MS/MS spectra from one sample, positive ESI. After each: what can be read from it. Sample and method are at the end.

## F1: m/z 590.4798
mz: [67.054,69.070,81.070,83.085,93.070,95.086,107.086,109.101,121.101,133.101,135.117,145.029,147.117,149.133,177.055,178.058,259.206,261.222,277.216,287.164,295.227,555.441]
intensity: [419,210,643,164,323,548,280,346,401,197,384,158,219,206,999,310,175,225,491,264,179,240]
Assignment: Best ion formula, uncertain: C36H64NO5+. Retention 10.1 min.

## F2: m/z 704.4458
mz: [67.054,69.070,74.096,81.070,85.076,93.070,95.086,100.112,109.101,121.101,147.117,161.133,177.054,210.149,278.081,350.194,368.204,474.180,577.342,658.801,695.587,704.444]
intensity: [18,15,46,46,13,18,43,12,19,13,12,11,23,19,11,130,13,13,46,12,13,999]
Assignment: Assigned ions: 177.054 C10H9O3+, 95.086 C7H11+, 81.070 C6H9+, 74.096 C4H12N+. Ion C36H63N3NaO9+, likely [M+Na]+ of C36H63N3O9; structure open. Likely class: Peptidomimetics. Retention 10.1 min.
Possible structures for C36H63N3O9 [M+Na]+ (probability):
Enniatin A, CCC(C)C1C(=O)OC(C(C)C)C(=O)N(C)C(C(C)CC)C(=O)OC(C(C)C)C(=O)N(C)C(C(C)CC)C(=O)OC(C(C)C)C(=O)N1C: 0.12
other: 0.88

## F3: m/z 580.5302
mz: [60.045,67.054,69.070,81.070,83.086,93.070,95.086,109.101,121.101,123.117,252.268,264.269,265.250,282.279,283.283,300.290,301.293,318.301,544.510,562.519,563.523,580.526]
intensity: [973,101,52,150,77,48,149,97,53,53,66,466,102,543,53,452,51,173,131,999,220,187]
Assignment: Fragments: 562.519 C36H68NO3+, 282.279 C18H36NO+, 60.045 C2H6NO+. Tentatively the lipid Cer 36:2;O3 (C36H69NO4, [M+H]+). Retention 10.1 min.

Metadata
Species: Alternaria
Instrument: Q Exactive
Study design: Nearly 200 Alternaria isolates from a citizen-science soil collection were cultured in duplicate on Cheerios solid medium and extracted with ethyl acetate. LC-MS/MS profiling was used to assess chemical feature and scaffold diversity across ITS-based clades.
Material: fungal culture extract
Method: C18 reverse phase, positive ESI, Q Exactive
Time: 3 weeks
Extract: ethyl acetate
Project: Chemical and Genetic Fungal Diversity
Keywords: LCMS, ALTERNARIA
MassIVE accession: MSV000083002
